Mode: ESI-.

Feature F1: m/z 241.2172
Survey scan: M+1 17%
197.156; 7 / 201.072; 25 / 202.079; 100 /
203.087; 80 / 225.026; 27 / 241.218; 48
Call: Composition C15H29O2-; not identified further. Some main peaks are unassigned, so the spectrum may be mixed. RT = 9.1 min CE 40.

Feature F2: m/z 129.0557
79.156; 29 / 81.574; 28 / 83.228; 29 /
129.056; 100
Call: Composition C6H9O3-; not identified further. This scan alone may not settle the call. RT = 9.1 min CE 30.

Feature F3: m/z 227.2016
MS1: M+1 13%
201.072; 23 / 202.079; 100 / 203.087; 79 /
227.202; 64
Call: Composition C14H27O2-; not identified further. Some main peaks are unassigned, so the spectrum may be mixed. RT = 9.1 min CE 40.

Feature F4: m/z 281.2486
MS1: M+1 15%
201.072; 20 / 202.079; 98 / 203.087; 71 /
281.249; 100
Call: Composition C18H33O2-; not identified further. Some main peaks are unassigned, so the spectrum may be mixed. RT = 9.1 min CE 40.

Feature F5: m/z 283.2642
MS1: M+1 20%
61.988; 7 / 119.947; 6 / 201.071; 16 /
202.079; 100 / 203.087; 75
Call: Composition C18H35O2-; not identified further. Some main peaks are unassigned, so the spectrum may be mixed. RT = 9.1 min CE 40.

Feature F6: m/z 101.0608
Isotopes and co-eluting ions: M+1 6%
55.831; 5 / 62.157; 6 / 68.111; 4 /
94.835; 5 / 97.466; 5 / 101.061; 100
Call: Composition C5H9O2-; not identified further. This scan alone may not settle the call. RT = 9.1 min CE 50.

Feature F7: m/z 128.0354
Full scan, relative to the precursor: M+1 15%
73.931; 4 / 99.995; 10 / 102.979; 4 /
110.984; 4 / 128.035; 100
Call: Best ion formula, uncertain: C5H6NO3-. RT = 9.1 min CE 20.

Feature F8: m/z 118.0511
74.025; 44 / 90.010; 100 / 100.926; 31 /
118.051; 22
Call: Composition C4H8NO3-; not identified further. The spectrum may be mixed. RT = 9.1 min CE 25.

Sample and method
Instrument: Thermo Orbitrap Exploris 120
Preparation in this study: Cells extracted with cold 80% methanol, sonicated, dried and reconstituted. HILIC (Z-HILIC) LC with Orbitrap Exploris 120, negative ESI, full scan m/z 70-1050 at 120000 resolution, data-dependent MS2.
Run type: pooled QC
Run details: chromatography: HILIC; Atlantis Premier BEH Z-HILIC Column (2.1 × 100 mm, 1.7 μm); material: Tumor cells
Data set: Metabolic Flux Analysis of Glycolysis and the Pentose Phosphate Pathway Using U-¹³C-Glucose Stable Isotope Tracing in Wild-type and sgTIGAR HT-29 Cl.16E Cells
Repository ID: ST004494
